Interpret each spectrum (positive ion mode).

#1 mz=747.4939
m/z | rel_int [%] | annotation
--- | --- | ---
747.4918 | 76 | precursor
745.4781 | 13 | 
745.1679 | 4 | 
744.8283 | 9 | 
744.4650 | 19 | 
744.1589 | 4 | 
743.4537 | 4 | 
640.4985 | 3 | 
639.4992 | 3 | 
623.4931 | 12 | 
622.4889 | 32 | 
621.4844 | 71 | 
601.5088 | 4 | 
600.5071 | 13 | 
599.5037 | 30 | 
487.2189 | 2 | 
485.2633 | 7 | C23H43NaO7P+
468.2571 | 8 | 
467.2536 | 17 | C23H41NaO6P+
465.2354 | 2 | 
263.2387 | 5 | C18H31O+
167.0077 | 3 | 
150.0025 | 2 | 
148.9980 | 100 | C2H7NaO4P+
137.1330 | 2 | 
109.1038 | 4 | 
81.0716 | 3 | 
Call: [M+Na]+ of C41H73O8P; a weak lead is CCCCCC=CCC=CCCCCCCCC(=O)OCC(COP(=O)(O)OCC)OC(=O)CCCCCCCC=CCC=CCCCCC or something close to it. Class: Glycerophospholipids. Retention 12.4 min.
Structure candidates for C41H73O8P [M+Na]+, most likely first: CCCCCC=CCC=CCCCCCCCC(=O)OCC(COP(=O)(O)OCC)OC(=O)CCCCCCCC=CCC=CCCCCC (0.52); CCCC=CCC=CCCCCCCCC(=O)OCC(COP(=O)(O)OCC)OC(=O)CCCCCCCCCC=CCC=CCCCCC (0.07); CCCCC=CCC=CCCCCCCCC(=O)OCC(COP(=O)(O)OCC)OC(=O)CCCCCCCC=CCC=CCCCCCC (0.03); other (0.38)

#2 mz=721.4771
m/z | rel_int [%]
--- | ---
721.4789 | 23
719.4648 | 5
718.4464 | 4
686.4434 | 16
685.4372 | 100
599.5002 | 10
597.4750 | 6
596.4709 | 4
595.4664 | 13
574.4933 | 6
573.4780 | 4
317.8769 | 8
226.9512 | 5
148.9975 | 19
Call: Tentative composition C39H71NaO8P+. This scan alone may not settle the call. Much of the strong signal is not assigned to this ion. Retention 11.7 min.

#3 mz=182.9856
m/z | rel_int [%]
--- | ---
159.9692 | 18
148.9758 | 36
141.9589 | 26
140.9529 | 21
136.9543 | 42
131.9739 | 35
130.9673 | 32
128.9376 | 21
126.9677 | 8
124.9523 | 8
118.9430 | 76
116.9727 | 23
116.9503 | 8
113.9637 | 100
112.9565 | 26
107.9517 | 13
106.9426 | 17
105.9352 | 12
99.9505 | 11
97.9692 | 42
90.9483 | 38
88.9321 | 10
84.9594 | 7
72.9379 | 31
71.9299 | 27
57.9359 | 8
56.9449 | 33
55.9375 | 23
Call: Likely inorganic or metal-containing ion. Retention 13.4 min.

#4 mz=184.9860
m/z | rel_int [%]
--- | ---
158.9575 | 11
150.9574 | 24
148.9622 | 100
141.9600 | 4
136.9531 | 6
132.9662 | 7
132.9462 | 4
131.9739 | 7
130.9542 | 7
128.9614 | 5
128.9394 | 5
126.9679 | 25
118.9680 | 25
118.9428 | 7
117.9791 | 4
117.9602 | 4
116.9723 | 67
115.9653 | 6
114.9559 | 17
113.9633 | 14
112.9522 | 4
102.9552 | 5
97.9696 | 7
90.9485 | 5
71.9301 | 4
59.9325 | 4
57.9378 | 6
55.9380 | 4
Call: Likely inorganic or metal-containing ion. Retention 13.2 min.

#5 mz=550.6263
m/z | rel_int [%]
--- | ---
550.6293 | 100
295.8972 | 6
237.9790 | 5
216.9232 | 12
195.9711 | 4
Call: Likely inorganic or metal-containing ion. Retention 11.4 min.

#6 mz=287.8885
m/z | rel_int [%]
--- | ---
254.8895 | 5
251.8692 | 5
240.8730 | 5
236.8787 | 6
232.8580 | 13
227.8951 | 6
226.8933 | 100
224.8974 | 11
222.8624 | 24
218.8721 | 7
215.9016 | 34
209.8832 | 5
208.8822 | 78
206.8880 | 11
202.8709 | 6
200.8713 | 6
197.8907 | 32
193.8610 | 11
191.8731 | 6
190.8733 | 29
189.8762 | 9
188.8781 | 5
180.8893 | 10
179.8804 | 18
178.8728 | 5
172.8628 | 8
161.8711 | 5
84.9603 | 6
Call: Likely inorganic or metal-containing ion. Retention 13.3 min.

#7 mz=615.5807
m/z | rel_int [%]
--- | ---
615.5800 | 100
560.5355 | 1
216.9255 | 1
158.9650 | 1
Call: Tentative composition C38H76N2NaO2+. This scan alone may not settle the call. Retention 11.9 min.

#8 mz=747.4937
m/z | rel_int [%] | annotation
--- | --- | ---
747.4939 | 71 | precursor
745.4725 | 16 | 
744.4636 | 13 | 
639.4969 | 2 | 
625.5142 | 2 | 
623.4891 | 7 | 
622.4896 | 41 | 
621.4846 | 76 | 
620.4745 | 2 | 
619.4689 | 5 | 
601.5100 | 3 | 
600.5050 | 15 | 
599.5026 | 30 | 
490.2420 | 2 | 
485.2595 | 4 | 
468.2509 | 7 | 
467.2535 | 15 | C23H41NaO6P+
465.2326 | 2 | 
337.2785 | 2 | 
263.2363 | 5 | C16H32NaO+
167.0087 | 6 | C2H9NaO5P+
150.0014 | 4 | 
148.9982 | 100 | C2H7NaO4P+
135.1182 | 3 | 
123.1163 | 2 | 
119.0854 | 2 | 
109.1015 | 3 | 
95.0868 | 3 | 
Call: [M+Na]+ of C41H73O8P; a weak lead is CCCCCC=CCC=CCCCCCCCC(=O)OCC(COP(=O)(O)OCC)OC(=O)CCCCCCCC=CCC=CCCCCC or something close to it. Retention 11.9 min.
Structure candidates for C41H73O8P [M+Na]+, most likely first: CCCCCC=CCC=CCCCCCCCC(=O)OCC(COP(=O)(O)OCC)OC(=O)CCCCCCCC=CCC=CCCCCC (0.52); CCCC=CCC=CCCCCCCCC(=O)OCC(COP(=O)(O)OCC)OC(=O)CCCCCCCCCC=CCC=CCCCCC (0.07); CCCCC=CCC=CCCCCCCCC(=O)OCC(COP(=O)(O)OCC)OC(=O)CCCCCCCC=CCC=CCCCCCC (0.03); other (0.38)

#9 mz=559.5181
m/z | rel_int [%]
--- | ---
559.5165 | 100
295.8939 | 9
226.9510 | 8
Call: Likely inorganic or metal-containing ion. This scan alone may not settle the call. Retention 12.5 min.

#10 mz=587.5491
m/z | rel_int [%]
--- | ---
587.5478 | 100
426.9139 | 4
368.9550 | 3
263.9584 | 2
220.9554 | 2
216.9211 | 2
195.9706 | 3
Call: Likely inorganic or metal-containing ion. Retention 13.0 min.

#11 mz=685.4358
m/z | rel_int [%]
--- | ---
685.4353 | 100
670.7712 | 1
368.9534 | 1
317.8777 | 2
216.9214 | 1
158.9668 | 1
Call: Tentative composition C42H63NaO4P+. This ion alone may not settle the call. Retention 11.8 min.

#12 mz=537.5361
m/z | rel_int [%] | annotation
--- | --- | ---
537.5367 | 3 | precursor
300.3096 | 5 | 
299.3072 | 18 | C18H39N2O+
283.2828 | 23 | 
282.2804 | 100 | C18H36NO+
281.2955 | 16 | C18H37N2+
Call: [M+H]+ of C34H68N2O2; a weak lead is N-[2-(hexadecanoylamino)ethyl]hexadecanamide, CCCCCCCCCCCCCCCC(=O)NCCNC(=O)CCCCCCCCCCCCCCC or something close to it. Retention 12.0 min.
Structure candidates for C34H68N2O2 [M+H]+, most likely first: N-[2-(hexadecanoylamino)ethyl]hexadecanamide, CCCCCCCCCCCCCCCC(=O)NCCNC(=O)CCCCCCCCCCCCCCC (0.68); other (0.32)

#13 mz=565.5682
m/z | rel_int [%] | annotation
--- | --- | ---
565.5668 | 7 | precursor
328.3510 | 7 | 
327.3382 | 22 | C20H43N2O+
311.3140 | 28 | 
310.3115 | 100 | C20H40NO+
309.3302 | 17 | 
300.3040 | 4 | 
299.3080 | 26 | 
295.8966 | 4 | 
283.2834 | 26 | 
282.2800 | 95 | C18H36NO+
281.2991 | 12 | 
226.9492 | 6 | 
90.9757 | 5 | 
Call: Tentative composition C36H73N2O2+. This spectrum alone may not be enough to confirm it. Retention 13.1 min.
Structure candidates for C36H72N2O2 [M+H]+, most likely first: N-[2-(hexadecanoylamino)ethyl]octadecanamide, CCCCCCCCCCCCCCCCCC(=O)NCCNC(=O)CCCCCCCCCCCCCCC (0.11); CCCCCCCCCCCCCCCC(=O)NCCN(CC)C(=O)CCCCCCCCCCCCCCC (in silico) (0.05); other (0.84)

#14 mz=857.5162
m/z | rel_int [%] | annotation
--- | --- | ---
857.5126 | 23 | precursor
789.4667 | 3 | 
615.5076 | 2 | 
608.8733 | 2 | 
598.4843 | 3 | 
597.4850 | 5 | 
582.8743 | 3 | 
576.5054 | 7 | 
575.5029 | 13 | 
540.8831 | 3 | 
514.8921 | 5 | 
472.8995 | 3 | 
446.9067 | 7 | 
404.9159 | 2 | 
378.9165 | 16 | 
362.9309 | 4 | 
336.9258 | 7 | 
310.9285 | 12 | 
284.0222 | 7 | 
283.0199 | 100 | C6H13NaO9P+
242.9401 | 3 | 
226.9521 | 16 | 
200.9522 | 9 | 
174.9554 | 3 | 
158.9642 | 6 | 
Call: Likely formula C43H79O13P ([M+Na]+, ion C43H79NaO13P+). Class: Glycerophospholipids. This scan alone may not settle the call. Retention 13.2 min.

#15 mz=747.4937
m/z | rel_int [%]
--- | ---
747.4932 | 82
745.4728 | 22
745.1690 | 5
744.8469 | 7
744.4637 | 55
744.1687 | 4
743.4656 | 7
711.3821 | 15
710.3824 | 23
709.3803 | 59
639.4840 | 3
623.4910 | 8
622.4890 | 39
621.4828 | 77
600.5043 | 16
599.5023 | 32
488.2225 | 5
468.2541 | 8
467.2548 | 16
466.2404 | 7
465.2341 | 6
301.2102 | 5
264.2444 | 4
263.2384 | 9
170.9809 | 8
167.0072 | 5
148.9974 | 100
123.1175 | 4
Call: Composition C41H73NaO8P+; not identified further. This scan alone may not settle the call. Retention 13.0 min.

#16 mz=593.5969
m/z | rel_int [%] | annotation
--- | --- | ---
593.5969 | 4 | precursor
436.9421 | 4 | 
368.9578 | 9 | 
328.3425 | 7 | 
327.3381 | 28 | C20H43N2O+
312.3183 | 4 | 
311.3137 | 24 | 
310.3123 | 100 | C20H40NO+
309.3277 | 12 | C20H41N2+
263.9581 | 6 | 
195.9754 | 5 | 
Call: [M+H]+ of C38H76N2O2; a weak lead is CCCCCCCCCCCCCCCCCC(=O)NCCNC(=O)CCCCCCCCCCCCCCCCC or something close to it. This scan alone may not settle the call. Retention 11.9 min.
Structure candidates for C38H76N2O2 [M+H]+, most likely first: CCCCCCCCCCCCCCCCCC(=O)NCCNC(=O)CCCCCCCCCCCCCCCCC (0.59); other (0.41)

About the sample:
Source given for the study: food metagenome
MS platform: maXis
Material: food and beverage
Method: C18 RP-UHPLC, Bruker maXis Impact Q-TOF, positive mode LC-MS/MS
Extract: ethanol
Study: Global Foodomics dataset 3500
Tags: food
